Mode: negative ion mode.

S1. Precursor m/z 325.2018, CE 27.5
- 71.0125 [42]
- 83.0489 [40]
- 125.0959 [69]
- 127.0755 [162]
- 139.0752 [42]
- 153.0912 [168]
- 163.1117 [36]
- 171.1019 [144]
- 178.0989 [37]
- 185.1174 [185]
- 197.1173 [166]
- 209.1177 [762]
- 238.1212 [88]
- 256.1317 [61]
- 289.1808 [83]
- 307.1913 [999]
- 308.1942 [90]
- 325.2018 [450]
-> Ion formula probably C18H29O5-. This spectrum alone may not be enough to confirm it.

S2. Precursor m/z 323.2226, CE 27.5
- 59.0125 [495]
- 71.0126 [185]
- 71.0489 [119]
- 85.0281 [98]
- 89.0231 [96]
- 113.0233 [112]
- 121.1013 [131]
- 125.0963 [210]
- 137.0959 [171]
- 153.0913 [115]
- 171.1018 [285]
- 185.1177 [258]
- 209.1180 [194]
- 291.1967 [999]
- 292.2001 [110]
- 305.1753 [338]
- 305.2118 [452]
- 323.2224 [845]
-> Ion formula probably C19H31O4-. This spectrum alone may not be enough to confirm it.

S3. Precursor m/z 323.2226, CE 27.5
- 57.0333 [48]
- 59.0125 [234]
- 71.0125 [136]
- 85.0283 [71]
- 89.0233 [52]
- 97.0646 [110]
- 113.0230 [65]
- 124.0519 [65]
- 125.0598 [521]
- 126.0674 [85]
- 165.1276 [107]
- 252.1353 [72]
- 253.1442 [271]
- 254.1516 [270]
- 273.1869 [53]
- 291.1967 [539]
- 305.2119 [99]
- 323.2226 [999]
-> Neutral losses: H2O to 305.2119, CH4O to 291.1967.

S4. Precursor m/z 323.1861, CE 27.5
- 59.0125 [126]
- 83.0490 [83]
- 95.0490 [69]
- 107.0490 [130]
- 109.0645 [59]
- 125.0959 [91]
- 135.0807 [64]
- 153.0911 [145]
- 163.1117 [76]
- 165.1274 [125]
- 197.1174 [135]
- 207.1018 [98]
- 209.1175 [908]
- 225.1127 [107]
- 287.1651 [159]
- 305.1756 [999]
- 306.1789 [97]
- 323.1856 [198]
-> Neutral losses: H2O to 305.1756, 2 H2O to 287.1651.

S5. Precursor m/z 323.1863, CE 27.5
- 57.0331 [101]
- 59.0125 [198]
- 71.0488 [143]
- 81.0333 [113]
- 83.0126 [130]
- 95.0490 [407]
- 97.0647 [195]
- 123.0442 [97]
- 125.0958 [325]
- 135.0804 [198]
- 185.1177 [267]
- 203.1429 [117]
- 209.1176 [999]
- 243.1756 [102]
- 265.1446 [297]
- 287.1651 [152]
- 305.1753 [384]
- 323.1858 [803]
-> Neutral losses: 2 H2O to 287.1651.

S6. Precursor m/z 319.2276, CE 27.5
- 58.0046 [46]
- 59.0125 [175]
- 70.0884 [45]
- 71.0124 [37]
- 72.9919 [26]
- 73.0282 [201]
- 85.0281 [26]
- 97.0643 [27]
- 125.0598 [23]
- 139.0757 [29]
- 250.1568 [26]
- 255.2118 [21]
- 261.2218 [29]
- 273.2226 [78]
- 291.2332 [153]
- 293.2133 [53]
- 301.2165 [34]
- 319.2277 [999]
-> Neutral losses: CO to 291.2332, CH2O2 to 273.2226, CH2O2 + H2O to 255.2118.

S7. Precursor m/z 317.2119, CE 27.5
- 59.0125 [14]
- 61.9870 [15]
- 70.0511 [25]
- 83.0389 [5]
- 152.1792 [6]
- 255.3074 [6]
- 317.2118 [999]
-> Ion formula probably C20H29O3-.

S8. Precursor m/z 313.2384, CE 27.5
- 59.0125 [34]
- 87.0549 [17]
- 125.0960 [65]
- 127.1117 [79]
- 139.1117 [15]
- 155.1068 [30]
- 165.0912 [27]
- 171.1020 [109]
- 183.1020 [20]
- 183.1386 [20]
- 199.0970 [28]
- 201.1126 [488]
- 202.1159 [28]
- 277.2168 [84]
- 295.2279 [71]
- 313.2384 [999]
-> Ion formula probably C18H33O4-. This spectrum alone may not be enough to confirm it.

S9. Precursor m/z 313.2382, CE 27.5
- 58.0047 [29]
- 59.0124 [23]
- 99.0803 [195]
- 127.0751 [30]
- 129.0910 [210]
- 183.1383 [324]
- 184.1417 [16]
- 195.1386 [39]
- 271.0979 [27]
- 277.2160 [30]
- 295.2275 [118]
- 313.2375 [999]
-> Ion formula probably C18H33O4-. This spectrum alone may not be enough to confirm it.

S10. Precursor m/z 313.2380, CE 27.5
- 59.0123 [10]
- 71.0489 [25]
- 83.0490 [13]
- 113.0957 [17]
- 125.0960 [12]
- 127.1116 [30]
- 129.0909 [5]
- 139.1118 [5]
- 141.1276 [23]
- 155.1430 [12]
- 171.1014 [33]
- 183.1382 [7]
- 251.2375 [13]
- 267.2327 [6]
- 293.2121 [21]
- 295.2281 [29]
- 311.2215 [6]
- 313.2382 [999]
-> Ion formula probably C18H33O4-. This spectrum alone may not be enough to confirm it.

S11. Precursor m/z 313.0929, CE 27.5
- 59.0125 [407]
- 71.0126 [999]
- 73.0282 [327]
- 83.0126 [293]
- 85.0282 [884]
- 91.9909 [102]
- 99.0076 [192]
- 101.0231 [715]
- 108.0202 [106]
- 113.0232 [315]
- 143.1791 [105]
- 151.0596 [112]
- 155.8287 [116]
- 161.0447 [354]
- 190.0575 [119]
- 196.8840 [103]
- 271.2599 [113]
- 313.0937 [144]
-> Likely formula C14H18O8 ([M-H]-, ion C14H17O8-).

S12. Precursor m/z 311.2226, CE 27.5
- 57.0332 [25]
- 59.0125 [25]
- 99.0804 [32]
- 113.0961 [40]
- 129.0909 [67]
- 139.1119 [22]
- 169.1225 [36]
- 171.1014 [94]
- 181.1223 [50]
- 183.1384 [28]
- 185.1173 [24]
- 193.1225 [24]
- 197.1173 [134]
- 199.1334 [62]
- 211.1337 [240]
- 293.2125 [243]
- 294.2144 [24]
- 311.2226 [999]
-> Ion formula probably C18H31O4-. This spectrum alone may not be enough to confirm it. (p = 0.84).
Assigned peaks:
  311.2226: C18H31O4- precursor
  293.2125: C18H29O3- (loss of H2O)
  211.1337: C12H19O3-
  199.1334: C11H19O3-

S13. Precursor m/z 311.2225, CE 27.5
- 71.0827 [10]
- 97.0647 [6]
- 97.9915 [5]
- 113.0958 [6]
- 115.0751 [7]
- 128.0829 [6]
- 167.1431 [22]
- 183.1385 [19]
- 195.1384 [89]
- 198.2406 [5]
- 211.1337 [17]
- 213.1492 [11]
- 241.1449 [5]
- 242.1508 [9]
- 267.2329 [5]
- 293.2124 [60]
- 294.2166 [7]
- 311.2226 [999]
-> Ion formula probably C18H31O4-. This spectrum alone may not be enough to confirm it.

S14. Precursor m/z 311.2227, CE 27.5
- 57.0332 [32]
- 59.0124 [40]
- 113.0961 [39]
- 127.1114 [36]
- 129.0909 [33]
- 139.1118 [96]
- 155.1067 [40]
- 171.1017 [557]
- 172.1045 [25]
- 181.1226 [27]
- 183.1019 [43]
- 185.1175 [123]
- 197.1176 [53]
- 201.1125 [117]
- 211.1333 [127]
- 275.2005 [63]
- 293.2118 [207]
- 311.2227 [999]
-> Ion formula probably C18H31O4-. This spectrum alone may not be enough to confirm it.

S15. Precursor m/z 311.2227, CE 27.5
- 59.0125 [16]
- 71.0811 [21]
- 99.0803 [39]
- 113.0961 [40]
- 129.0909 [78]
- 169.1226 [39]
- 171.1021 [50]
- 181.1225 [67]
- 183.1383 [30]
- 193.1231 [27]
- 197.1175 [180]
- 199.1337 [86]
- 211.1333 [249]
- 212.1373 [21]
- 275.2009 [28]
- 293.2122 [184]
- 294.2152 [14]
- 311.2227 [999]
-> Ion formula probably C18H31O4-. This spectrum alone may not be enough to confirm it.

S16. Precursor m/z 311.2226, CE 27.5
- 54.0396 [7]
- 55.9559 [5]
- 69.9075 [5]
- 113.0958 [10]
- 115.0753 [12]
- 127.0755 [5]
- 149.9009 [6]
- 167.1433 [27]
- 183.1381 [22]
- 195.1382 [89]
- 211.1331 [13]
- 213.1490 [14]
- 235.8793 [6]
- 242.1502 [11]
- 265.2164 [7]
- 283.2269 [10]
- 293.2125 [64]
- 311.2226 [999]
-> Ion formula probably C18H31O4-. This spectrum alone may not be enough to confirm it.

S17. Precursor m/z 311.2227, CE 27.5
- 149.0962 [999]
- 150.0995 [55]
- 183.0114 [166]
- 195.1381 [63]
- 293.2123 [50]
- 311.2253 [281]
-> Ion formula probably C18H31O4-. This spectrum alone may not be enough to confirm it.

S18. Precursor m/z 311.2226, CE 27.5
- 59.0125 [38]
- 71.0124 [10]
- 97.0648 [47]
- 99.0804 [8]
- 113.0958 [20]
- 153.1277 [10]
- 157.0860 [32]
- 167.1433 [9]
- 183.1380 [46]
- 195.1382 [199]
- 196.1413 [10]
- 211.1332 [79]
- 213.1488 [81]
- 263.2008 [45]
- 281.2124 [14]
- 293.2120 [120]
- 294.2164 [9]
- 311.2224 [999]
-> Ion formula probably C18H31O4-. This spectrum alone may not be enough to confirm it.

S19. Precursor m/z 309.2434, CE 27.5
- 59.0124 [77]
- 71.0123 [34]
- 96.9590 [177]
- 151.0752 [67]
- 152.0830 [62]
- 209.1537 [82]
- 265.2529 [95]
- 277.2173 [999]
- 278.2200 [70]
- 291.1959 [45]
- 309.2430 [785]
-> Neutral losses: CH4O to 277.2173. Tentative formulas, best first: C19H33O3- (score 0.23, explains 26%).

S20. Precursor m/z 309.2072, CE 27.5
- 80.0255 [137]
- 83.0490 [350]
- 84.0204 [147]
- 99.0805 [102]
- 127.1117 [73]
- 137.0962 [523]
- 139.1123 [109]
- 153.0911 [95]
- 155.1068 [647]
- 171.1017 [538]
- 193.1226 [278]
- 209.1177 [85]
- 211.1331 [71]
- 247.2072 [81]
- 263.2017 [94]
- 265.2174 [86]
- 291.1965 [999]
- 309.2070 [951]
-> Neutral losses: H2O to 291.1965. Low-mass fragments fit 80.0255 C3H2N3-.

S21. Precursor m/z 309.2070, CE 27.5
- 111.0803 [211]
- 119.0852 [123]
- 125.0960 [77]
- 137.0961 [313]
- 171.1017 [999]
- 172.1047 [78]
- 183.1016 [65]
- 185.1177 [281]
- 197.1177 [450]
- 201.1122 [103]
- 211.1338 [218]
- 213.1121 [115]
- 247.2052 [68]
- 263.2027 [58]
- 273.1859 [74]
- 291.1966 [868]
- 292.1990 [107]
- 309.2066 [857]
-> Ion formula probably C18H29O4-. This spectrum alone may not be enough to confirm it.

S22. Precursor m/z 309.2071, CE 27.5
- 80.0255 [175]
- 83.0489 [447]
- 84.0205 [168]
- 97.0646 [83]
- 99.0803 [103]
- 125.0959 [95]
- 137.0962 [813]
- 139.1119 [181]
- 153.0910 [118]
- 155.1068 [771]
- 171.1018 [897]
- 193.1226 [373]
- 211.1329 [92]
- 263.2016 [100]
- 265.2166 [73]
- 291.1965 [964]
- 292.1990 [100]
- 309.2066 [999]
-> Neutral losses: H2O to 291.1965, CH2O2 to 263.2016. Low-mass fragments fit 80.0255 C3H2N3-.

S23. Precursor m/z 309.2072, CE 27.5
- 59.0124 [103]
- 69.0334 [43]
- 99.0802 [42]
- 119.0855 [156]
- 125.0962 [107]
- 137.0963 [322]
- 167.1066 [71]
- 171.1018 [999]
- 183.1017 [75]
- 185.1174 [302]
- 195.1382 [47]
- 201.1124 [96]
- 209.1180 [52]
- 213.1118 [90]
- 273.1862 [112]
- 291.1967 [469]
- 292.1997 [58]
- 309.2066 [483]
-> Ion formula probably C18H29O4-. This spectrum alone may not be enough to confirm it.

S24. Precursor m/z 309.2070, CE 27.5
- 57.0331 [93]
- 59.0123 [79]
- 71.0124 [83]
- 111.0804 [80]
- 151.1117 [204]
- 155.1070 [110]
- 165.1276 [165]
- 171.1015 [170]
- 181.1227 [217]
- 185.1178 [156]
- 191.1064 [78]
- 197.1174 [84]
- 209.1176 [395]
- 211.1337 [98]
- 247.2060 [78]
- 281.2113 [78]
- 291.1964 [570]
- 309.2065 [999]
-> Ion formula probably C18H29O4-. This spectrum alone may not be enough to confirm it.

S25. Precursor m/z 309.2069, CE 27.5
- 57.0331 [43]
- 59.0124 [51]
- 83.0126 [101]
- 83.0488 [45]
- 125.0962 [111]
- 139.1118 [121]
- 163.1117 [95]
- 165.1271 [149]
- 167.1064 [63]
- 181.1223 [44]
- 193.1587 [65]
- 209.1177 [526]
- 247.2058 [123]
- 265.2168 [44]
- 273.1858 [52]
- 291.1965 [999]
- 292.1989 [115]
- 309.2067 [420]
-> Ion formula probably C18H29O4-. This spectrum alone may not be enough to confirm it.

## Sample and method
Species named by the depositors: Passiflora edulis
Mass spectrometer: Q Exactive
Dataset: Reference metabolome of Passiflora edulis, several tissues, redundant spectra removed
